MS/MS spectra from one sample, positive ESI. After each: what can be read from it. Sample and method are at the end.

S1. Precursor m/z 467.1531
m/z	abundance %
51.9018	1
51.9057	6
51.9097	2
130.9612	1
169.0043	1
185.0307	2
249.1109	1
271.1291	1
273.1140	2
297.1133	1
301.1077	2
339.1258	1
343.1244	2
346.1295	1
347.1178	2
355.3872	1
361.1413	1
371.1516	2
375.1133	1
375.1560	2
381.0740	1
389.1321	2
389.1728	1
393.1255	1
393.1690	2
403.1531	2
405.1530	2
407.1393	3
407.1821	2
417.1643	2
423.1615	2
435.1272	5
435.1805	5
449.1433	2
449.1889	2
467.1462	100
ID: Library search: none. No confident formula. Neutral losses: CH4O to 435.1272, CO2 to 423.1615. Retention 5.3 min.

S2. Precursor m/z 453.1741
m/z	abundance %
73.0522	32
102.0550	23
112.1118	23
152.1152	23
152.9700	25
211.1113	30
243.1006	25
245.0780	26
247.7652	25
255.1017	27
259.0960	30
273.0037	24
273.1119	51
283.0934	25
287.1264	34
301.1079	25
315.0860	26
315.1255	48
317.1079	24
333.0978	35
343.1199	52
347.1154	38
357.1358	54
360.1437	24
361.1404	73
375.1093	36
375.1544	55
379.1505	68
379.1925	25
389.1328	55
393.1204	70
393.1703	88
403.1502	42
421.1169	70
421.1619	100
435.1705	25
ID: Tentative composition C22H29O10+. A better scan would help confirm this. Retention 5.3 min.

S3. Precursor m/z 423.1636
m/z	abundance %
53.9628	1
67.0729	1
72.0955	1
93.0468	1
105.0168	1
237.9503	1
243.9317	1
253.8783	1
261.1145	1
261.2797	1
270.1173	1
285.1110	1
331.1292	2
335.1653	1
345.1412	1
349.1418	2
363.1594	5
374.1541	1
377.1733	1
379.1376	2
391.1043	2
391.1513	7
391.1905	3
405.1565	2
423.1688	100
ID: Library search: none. Candidate ion formulas, none certain: C23H24FN4OS+, score 0.94. Top candidate: [M+H]+ of C23H23FN4OS. Assuming C23H24FN4OS+: fragment formulas: 391.1905 C23H24FN4O+, 379.1376 C21H20FN4S+, 363.1594 C21H20FN4O+, 335.1653 C20H20FN4+, 261.1145 C13H14FN4O+, 105.0168 C4H6FS+, 93.0468 C2H9N2S+. Retention 5.3 min.

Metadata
Source given for the study: environmental samples
Acquired on: Q Exactive
Material: deep seawater dissolved organic matter
Setting: Station M, Pacific, deep water (>500 m)
Dataset: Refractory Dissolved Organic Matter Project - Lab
